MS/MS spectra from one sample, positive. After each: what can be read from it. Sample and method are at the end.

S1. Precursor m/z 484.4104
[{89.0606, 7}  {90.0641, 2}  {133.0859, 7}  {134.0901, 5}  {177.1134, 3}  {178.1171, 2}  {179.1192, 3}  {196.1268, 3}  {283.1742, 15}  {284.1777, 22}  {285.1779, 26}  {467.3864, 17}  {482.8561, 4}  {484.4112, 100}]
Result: Neutral losses: NH3 to 467.3864. By mass alone: 89.0606 C4H9O2+. RT = 2.1 min

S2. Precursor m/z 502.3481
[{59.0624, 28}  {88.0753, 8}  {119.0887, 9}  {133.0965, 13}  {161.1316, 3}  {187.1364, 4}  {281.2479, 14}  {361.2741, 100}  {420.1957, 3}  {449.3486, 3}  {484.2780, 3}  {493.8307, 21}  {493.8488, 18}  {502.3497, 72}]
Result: By mass alone: 133.0965 C5H13N2O2+, 88.0753 C4H10NO+. RT = 1.3 min

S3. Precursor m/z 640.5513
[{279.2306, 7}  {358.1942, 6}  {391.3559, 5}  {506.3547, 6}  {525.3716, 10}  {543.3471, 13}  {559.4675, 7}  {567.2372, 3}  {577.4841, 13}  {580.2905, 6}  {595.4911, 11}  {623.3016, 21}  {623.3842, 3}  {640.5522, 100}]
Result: Ion formula probably C38H74NO6+. A better scan would help confirm this. RT = 2.4 min

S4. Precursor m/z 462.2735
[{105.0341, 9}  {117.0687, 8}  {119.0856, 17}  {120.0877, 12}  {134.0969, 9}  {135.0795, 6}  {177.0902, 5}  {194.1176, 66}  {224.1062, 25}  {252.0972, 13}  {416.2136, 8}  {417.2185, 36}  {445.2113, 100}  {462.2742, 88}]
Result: Neutral losses: C2H7N to 417.2185. By mass alone: 134.0969 C9H12N+, 119.0856 C9H11+. RT = 0.7 min

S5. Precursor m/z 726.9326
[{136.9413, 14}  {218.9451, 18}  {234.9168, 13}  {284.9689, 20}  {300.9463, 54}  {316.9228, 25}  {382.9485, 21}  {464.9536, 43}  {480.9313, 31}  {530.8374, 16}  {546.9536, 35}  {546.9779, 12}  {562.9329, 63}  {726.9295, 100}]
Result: Likely salt cluster ion: C14H24O18PNa6K2+. RT = 0.5 min

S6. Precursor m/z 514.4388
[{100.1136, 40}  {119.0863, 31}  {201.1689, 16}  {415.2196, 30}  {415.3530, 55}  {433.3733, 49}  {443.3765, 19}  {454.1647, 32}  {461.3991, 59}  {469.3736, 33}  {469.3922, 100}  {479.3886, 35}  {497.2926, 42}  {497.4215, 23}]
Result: By mass alone: 119.0863 C9H11+. RT = 1.5 min

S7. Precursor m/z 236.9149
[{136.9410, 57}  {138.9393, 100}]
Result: Reads as inorganic or metal-containing ion. A better scan would help confirm this. RT = 0.4 min

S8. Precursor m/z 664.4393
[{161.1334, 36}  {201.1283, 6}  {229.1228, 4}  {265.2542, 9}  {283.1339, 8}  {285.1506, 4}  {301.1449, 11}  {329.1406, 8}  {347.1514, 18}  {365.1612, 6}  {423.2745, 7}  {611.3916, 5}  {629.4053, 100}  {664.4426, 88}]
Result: Ion formula probably C37H62NO9+. RT = 3.6 min.
Annotated peaks: m/z 161.1334 C12H17+ | m/z 201.1283 C14H17O+ | m/z 229.1228 C15H17O2+ | m/z 265.2542 C18H33O+ | m/z 283.1339 C18H19O3+ | m/z 285.1506 C18H21O3+ | m/z 301.1449 C18H21O4+ | m/z 329.1406 C19H21O5+ | m/z 365.1612 C19H25O7+ | m/z 423.2745 C24H39O6+ | m/z 611.3916 C37H55O7+ (2 H2O + NH3 lost) | m/z 629.4053 C37H57O8+ (H2O + NH3 lost) | m/z 664.4426 precursor

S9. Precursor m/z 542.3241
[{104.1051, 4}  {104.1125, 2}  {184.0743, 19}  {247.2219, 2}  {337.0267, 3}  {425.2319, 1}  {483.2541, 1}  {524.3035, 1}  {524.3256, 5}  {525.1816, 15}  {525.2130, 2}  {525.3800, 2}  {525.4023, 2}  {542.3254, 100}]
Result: Ion formula C28H49NO7P+; adduct and structure open. A better scan would help confirm this. RT = 1.2 min

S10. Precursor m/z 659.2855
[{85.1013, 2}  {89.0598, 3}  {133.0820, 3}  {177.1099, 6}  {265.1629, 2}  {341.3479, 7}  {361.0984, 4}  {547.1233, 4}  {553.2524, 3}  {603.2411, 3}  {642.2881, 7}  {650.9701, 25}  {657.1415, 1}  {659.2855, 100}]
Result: By mass alone: 89.0598 C4H9O2+, 85.1013 C6H13+. RT = 3.6 min

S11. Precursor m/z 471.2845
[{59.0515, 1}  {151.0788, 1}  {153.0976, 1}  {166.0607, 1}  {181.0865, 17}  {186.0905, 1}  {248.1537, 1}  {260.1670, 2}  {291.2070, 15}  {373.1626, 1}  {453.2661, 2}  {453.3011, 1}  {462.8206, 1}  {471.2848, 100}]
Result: Ion formula probably C27H39N2O5+. Likely class: Benzene and substituted derivatives. RT = 0.6 min.
Annotated peaks: m/z 181.0865 C10H13O3+ | m/z 291.2070 C17H27N2O2+ | m/z 471.2848 precursor

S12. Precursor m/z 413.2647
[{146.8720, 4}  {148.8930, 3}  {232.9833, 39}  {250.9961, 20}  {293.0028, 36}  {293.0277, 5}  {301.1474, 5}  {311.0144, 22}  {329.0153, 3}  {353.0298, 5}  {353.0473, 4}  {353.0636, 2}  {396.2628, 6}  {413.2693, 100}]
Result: Ion formula probably C24H38NaO4+. Some main peaks are unassigned, so the spectrum may be mixed. RT = 3.7 min

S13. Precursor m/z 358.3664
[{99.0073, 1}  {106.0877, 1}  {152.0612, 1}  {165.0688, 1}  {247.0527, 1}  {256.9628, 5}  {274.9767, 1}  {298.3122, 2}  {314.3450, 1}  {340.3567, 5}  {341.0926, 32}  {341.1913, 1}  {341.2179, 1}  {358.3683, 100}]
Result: Ion formula probably C22H48NO2+. RT = 3.9 min

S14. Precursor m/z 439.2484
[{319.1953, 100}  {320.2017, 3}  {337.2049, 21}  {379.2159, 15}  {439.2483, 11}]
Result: Candidate ion formulas, none certain: C28H31N4O+ (score 0.34, explains 92%). RT = 2.0 min

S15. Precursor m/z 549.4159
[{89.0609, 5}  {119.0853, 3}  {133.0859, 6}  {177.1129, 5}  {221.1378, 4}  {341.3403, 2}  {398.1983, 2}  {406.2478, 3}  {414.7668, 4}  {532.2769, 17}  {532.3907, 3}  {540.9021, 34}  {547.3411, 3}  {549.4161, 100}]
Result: By mass alone: 119.0853 C9H11+, 89.0609 C4H9O2+. RT = 3.8 min

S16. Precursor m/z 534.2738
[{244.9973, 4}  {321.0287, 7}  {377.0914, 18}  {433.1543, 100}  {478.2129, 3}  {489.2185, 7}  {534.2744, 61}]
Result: Candidate ion formulas, none certain: C25H46NO7P2+ (score 0.19, explains 100%). RT = 2.2 min

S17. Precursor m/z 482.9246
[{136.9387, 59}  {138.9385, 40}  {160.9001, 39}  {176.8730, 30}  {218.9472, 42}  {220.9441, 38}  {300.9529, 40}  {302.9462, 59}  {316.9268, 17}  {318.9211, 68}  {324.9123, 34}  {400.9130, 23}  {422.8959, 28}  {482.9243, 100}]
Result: Reads as inorganic or metal-containing ion. RT = 0.5 min

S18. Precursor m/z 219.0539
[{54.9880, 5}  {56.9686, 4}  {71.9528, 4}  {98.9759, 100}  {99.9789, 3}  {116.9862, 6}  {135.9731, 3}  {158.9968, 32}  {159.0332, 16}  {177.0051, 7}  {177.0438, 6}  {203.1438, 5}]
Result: Reads as metal adduct ion. RT = 0.1 min

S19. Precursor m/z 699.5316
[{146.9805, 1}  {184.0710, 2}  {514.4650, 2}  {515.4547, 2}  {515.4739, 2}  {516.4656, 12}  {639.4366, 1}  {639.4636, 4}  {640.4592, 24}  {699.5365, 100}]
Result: Likely the lipid SM 32:1;O2 (C37H75N2O6P, [M+Na]+). The selected precursor is its M+2 isotope peak. RT = 5.3 min

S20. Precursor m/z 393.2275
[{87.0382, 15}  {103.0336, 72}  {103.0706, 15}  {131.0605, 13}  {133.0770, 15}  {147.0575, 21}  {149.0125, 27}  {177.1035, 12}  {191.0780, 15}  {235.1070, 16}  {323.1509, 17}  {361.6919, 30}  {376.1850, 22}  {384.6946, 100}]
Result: By mass alone: 131.0605 C8H7N2+. RT = 0.3 min

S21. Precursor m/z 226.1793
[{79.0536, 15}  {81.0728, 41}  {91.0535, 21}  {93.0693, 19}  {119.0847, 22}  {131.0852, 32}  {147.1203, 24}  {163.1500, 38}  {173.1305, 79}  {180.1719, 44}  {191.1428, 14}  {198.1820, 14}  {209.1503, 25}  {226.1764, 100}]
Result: Neutral losses: H2O + NH3 to 191.1428. RT = 3.4 min

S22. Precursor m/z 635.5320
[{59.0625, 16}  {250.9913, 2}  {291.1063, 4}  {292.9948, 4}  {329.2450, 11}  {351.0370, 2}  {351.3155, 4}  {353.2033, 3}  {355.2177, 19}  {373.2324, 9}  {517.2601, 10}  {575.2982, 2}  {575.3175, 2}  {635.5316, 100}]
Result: Ion formula probably C38H71N2O5+. This ion alone may not settle the call. RT = 3.2 min

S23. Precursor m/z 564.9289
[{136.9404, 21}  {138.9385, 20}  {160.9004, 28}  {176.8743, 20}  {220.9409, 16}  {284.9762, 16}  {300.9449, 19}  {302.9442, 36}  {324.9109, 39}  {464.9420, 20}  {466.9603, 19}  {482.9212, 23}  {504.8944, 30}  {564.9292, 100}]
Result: Reads as inorganic or metal-containing ion. A better scan would help confirm this. RT = 0.5 min

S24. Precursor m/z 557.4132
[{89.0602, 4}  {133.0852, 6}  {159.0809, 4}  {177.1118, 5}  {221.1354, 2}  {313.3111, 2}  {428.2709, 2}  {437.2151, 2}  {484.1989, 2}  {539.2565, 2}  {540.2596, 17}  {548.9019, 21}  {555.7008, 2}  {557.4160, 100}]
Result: By mass alone: 89.0602 C4H9O2+. RT = 2.9 min

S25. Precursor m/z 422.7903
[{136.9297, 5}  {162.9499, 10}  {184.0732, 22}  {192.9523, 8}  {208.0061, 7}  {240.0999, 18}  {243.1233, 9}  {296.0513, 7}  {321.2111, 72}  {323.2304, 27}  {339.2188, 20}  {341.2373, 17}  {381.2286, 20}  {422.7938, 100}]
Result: Unknown. RT = 2.5 min

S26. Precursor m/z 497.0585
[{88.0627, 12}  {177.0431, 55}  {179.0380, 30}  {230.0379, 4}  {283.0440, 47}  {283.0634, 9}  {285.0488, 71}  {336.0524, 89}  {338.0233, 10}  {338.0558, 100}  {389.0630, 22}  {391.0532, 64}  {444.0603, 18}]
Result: Reads as inorganic or metal-containing ion. A better scan would help confirm this. RT = 0.4 min

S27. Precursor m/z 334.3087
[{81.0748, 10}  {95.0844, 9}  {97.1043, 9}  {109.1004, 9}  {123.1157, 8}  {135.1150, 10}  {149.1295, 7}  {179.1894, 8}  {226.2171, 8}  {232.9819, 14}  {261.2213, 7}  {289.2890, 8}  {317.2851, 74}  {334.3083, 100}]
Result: Ion formula C22H40NO+; adduct and structure open. A better scan would help confirm this. RT = 3.4 min.
Annotated peaks: m/z 109.1004 C8H13+ | m/z 226.2171 C14H28NO+ | m/z 261.2213 C18H29O+ (C4H11N lost) | m/z 289.2890 C21H37+ (CH3NO lost) | m/z 317.2851 C22H37O+ (NH3 lost) | m/z 334.3083 precursor

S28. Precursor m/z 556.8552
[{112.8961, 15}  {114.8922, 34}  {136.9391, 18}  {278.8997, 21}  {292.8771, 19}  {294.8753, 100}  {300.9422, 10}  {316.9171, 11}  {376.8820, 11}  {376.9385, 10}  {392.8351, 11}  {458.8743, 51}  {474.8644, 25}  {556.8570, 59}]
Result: Reads as inorganic or metal-containing ion. RT = 0.4 min

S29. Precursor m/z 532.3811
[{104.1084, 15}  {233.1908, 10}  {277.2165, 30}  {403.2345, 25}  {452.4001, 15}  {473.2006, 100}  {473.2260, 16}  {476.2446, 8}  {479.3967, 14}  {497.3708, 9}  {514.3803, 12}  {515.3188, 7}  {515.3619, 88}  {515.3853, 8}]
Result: Ion formula probably C28H54NO8+. A better scan would help confirm this. RT = 1.2 min

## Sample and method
Species: Homo sapiens
Material: serum
Treatment: before aromatase inhibitor therapy
Method: positive mode
Clinical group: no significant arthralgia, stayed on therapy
Time: baseline
Title: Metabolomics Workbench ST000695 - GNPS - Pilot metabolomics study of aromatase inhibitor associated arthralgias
